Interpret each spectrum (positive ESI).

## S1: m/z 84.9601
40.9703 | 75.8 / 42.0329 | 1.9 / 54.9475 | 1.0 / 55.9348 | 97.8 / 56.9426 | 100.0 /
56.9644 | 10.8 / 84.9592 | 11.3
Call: Likely inorganic or metal-containing ion. (p = 0.80).

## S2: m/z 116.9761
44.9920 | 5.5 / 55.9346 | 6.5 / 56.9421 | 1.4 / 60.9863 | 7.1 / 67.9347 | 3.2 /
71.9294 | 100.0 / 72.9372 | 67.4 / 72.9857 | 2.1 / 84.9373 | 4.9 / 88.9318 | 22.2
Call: Likely inorganic or metal-containing ion. (p = 0.80).

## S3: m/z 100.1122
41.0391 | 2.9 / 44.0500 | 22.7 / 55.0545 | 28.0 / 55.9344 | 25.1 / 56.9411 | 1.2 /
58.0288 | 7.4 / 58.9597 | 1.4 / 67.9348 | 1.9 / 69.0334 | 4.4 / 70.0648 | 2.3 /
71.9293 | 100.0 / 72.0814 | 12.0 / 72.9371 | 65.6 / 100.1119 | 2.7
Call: Ion C6H14N+, likely [M+H]+ of C6H13N; structure open. Much of the strong signal is not assigned to this ion.

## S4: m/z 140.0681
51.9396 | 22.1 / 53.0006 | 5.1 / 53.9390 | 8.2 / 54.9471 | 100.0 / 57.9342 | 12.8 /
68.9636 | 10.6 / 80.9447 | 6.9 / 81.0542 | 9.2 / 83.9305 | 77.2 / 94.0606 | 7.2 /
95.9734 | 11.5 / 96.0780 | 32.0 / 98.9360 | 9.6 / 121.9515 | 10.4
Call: Best ion formula, uncertain: C5H11NNaO2+. The call may need more than this one scan. Much of the strong signal is not assigned to this ion.

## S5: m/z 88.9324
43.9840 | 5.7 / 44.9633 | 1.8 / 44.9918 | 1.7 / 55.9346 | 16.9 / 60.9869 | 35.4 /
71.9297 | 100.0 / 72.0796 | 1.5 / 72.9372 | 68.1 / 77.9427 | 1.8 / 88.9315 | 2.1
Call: Likely inorganic or metal-containing ion. (p = 0.80).

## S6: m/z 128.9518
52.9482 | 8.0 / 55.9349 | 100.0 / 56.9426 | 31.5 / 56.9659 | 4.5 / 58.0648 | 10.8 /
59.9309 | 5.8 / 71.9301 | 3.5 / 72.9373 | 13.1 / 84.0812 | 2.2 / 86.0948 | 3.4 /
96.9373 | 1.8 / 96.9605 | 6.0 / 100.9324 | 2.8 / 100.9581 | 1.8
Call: Likely inorganic or metal-containing ion. (p = 0.80).

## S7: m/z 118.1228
42.0342 | 4.8 [C2H4N+ loss of C4H12O] / 44.0503 | 90.5 [C2H6N+ loss of C4H10O] / 45.0343 | 46.8 [C2H5O+ loss of C4H11N] / 46.0659 | 5.7 [C2H8N+ loss of C4H8O] / 58.0659 | 100.0 [C3H8N+ loss of C3H8O] /
59.0735 | 89.5 / 67.9354 | 5.6 / 71.9296 | 18.2 / 72.0812 | 81.8 [C4H10N+ loss of C2H6O] / 72.9372 | 40.7 /
73.9378 | 8.8 / 74.0967 | 20.5 [C4H12N+ loss of C2H4O] / 100.1117 | 36.4 [C6H14N+ loss of H2O] / 118.1227 | 20.9 [precursor]
Call: [M+H]+ of C6H15NO, probably N,N-Diethylethanolamine, CCN(CC)CCO. Class: Organonitrogen compounds. This scan alone may not settle the call. (p = 0.78).
Possible structures for C6H15NO [M+H]+ (probability): N,N-Diethylethanolamine, CCN(CC)CCO 0.78; other 0.22

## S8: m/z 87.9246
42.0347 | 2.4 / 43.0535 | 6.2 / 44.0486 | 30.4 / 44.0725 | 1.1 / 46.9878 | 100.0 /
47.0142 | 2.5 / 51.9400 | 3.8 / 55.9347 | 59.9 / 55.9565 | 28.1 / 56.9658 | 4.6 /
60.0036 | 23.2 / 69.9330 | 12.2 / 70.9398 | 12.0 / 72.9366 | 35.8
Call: Likely inorganic or metal-containing ion. (p = 0.80).

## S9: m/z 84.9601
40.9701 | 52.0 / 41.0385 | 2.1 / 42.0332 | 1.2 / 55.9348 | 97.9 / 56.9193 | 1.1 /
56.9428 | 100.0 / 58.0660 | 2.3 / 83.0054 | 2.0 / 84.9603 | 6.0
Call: Likely inorganic or metal-containing ion. (p = 0.80).

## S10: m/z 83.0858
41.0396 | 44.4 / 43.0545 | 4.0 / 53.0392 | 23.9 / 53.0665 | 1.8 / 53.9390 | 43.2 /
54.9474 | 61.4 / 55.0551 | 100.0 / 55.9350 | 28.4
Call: Best ion formula, uncertain: C6H11+. The call may need more than this one scan.

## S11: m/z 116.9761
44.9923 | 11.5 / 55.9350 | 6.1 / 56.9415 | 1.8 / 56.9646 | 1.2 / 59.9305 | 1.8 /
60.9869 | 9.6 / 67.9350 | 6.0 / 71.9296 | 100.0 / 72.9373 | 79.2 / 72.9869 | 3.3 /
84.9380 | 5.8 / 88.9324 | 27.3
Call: Likely inorganic or metal-containing ion. (p = 0.80).

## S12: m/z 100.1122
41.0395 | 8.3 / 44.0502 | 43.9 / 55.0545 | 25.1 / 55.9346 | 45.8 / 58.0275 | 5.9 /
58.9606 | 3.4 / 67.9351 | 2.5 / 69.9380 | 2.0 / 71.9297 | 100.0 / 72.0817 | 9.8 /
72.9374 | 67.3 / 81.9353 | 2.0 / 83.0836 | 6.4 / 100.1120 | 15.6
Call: Ion C6H14N+, likely [M+H]+ of C6H13N; structure open. Much of the strong signal is not assigned to this ion.

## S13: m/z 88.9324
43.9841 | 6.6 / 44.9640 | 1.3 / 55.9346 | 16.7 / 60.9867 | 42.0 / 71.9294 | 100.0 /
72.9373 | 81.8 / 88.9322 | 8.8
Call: Likely inorganic or metal-containing ion. (p = 0.80).

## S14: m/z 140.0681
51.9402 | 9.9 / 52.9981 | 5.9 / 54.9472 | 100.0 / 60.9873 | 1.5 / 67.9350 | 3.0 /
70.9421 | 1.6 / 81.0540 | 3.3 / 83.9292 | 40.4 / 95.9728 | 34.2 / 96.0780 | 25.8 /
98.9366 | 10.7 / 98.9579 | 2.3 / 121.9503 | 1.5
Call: Best ion formula, uncertain: C5H11NNaO2+. The call may need more than this one scan. Much of the strong signal is not assigned to this ion.

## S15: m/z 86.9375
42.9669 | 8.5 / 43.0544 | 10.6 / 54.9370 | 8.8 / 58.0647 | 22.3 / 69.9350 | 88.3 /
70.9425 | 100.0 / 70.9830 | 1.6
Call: No confident match or formula.

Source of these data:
Species: Homo sapiens
Acquired on: 6545 Q-TOF LC/MS
Dose: 20 uL injection
Data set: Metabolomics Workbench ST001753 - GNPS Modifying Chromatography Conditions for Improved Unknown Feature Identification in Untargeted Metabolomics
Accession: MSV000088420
